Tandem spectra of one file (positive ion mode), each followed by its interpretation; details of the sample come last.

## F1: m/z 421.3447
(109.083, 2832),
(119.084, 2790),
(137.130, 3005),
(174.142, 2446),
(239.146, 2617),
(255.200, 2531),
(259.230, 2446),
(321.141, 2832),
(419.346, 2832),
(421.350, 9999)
Ion formula probably C30H45O+. This scan alone may not settle the call. Some main peaks are unassigned, so the spectrum may be mixed. tR 8.6 min.

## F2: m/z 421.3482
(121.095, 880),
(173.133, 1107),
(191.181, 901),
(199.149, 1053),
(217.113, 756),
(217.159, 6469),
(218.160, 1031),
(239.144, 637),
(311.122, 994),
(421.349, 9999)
Ion formula probably C30H45O+. This scan alone may not settle the call. (p = 0.78). tR 8.7 min.
Peaks: 173.133 C13H17+; 191.181 C14H23+; 199.149 C15H19+; 217.159 C15H21O+; 239.144 C17H19O+ loss of C13H26; 421.349 C30H45O+ (precursor)

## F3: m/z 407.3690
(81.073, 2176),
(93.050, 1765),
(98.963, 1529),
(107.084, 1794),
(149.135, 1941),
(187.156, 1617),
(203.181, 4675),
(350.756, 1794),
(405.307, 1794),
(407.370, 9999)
Ion formula probably C30H47+. This scan alone may not settle the call. tR 8.8 min.

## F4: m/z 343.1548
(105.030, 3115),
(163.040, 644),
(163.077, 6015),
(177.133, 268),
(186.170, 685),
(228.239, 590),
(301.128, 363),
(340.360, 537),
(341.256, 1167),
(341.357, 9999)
The ion is C20H23O5+. Some main peaks are unassigned, so the spectrum may be mixed. tR 8.9 min.

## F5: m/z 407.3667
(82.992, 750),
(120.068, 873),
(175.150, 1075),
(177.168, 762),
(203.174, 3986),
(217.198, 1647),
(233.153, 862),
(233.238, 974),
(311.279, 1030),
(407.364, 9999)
Ion formula probably C30H47+. This scan alone may not settle the call. tR 8.9 min.

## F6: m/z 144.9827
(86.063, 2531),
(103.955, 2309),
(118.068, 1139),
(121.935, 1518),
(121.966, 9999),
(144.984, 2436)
Ion formula probably C5H2N2NaS+. Some main peaks are unassigned, so the spectrum may be mixed. tR 9.0 min.

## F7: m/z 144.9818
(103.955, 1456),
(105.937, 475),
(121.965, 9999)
Ion formula probably C5H2N2NaS+. This scan alone may not settle the call. Some main peaks are unassigned, so the spectrum may be mixed. tR 9.0 min.

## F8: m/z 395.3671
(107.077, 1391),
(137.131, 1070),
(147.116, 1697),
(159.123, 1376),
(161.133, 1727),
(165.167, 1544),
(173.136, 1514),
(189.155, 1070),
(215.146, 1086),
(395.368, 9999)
Ion formula probably C29H47+. This scan alone may not settle the call. tR 9.0 min.

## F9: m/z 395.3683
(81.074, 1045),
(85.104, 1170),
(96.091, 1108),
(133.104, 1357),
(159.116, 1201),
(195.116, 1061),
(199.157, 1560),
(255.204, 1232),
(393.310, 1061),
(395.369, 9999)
Ion formula probably C29H47+. This scan alone may not settle the call. tR 9.1 min.

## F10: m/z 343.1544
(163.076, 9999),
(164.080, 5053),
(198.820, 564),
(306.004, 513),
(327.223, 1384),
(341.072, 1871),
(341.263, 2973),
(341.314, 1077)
The ion is C20H23O5+. This scan alone may not settle the call. Some main peaks are unassigned, so the spectrum may be mixed. tR 9.2 min.

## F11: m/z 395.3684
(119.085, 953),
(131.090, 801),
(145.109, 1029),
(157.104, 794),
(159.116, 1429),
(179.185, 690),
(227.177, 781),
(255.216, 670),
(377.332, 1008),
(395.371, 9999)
Ion formula probably C29H47+. This scan alone may not settle the call. tR 9.2 min.

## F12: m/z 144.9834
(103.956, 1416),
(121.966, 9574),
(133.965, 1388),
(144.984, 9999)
Ion formula probably C5H2N2NaS+. This scan alone may not settle the call. Some main peaks are unassigned, so the spectrum may be mixed. tR 9.2 min.

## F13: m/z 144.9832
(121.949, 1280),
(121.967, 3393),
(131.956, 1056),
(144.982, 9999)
Ion formula probably C5H2N2NaS+. tR 9.3 min.

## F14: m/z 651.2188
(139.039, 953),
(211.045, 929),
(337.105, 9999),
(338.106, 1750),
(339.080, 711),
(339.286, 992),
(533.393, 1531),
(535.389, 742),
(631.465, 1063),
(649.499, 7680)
Ion formula probably C36H36NaO10+. This scan alone may not settle the call. tR 9.3 min.

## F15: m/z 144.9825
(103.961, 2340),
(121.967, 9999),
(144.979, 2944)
Ion formula probably C5H2N2NaS+. This scan alone may not settle the call. Some main peaks are unassigned, so the spectrum may be mixed. tR 9.4 min.

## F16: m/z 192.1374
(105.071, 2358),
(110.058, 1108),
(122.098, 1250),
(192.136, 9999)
[M+H]+ of C12H17NO; best candidate, uncertain: C4 0 N-Acyl 2-phenylethylamine, CCCC(=O)NCCc1ccccc1. (p = 0.52). tR 9.4 min.
Peaks: 105.071 C8H9+ loss of C4H9NO; 110.058 C6H8NO+ loss of C6H10; 192.136 C12H18NO+ (precursor)
Ranked candidates for C12H17NO [M+H]+: C4 0 N-Acyl 2-phenylethylamine, CCCC(=O)NCCc1ccccc1 0.52; N-Phenethylisobutyramide, CC(C)C(=O)NCCc1ccccc1 0.19; none of these 0.29

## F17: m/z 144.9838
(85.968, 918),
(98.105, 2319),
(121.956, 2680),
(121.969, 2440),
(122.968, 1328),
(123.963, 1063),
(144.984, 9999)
Ion formula probably C5H2N2NaS+. This scan alone may not settle the call. tR 9.4 min.

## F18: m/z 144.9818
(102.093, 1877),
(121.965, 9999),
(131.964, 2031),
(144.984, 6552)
Ion formula probably C5H2N2NaS+. This scan alone may not settle the call. Some main peaks are unassigned, so the spectrum may be mixed. tR 9.4 min.

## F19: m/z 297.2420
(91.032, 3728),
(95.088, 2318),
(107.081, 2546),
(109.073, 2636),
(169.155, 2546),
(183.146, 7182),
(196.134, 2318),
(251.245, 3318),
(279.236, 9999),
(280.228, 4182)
Ion formula probably C18H33O3+. Some main peaks are unassigned, so the spectrum may be mixed. tR 9.4 min.

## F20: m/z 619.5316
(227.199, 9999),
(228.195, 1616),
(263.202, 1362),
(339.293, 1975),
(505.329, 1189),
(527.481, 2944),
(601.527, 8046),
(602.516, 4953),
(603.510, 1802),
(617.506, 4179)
Ion formula probably C39H71O5+. tR 9.5 min.

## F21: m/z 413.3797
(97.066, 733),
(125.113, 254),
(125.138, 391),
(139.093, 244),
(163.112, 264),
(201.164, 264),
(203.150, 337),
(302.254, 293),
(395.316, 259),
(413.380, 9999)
Ion formula probably C29H49O+. This scan alone may not settle the call. tR 9.8 min.

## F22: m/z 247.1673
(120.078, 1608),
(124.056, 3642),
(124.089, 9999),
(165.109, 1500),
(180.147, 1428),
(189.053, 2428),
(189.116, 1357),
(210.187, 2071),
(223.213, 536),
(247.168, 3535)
Ion formula probably C16H23O2+. tR 9.9 min.

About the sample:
Source given for the study: environmental samples
Mass spectrometer: maXis
This injection: material: soil swab near human cadaver; treatment: cadaver decomposition; method: reverse phase C18, positive ESI, maXis II; setting: temperate forest facility
Dataset: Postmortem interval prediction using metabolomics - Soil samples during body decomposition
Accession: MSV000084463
